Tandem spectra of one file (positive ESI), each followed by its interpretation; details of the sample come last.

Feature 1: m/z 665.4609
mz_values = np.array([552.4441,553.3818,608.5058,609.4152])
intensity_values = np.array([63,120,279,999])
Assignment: Ion formula probably C42H64O4P+. The selected precursor is its M+2 isotope peak. Retention time: 3521 s.

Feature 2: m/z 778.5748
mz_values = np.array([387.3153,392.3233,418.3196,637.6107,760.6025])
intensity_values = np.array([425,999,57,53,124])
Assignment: Ion formula probably C45H81NO7P+. A better scan would help confirm this. Retention time: 3519 s.

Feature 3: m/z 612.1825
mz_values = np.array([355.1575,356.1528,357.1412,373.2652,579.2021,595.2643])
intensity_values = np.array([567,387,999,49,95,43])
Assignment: Reads as siloxane background ion. A better scan would help confirm this. (p = 0.93). Retention time: 3520 s.

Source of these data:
Source: Homo sapiens
Mass spectrometer: LTQ Orbitrap Velos
Method: lipidomics, positive mode
Treatment: icMERS-CoV infection
Material: Calu-3 2B4 cells
Time: 0 hours
Project: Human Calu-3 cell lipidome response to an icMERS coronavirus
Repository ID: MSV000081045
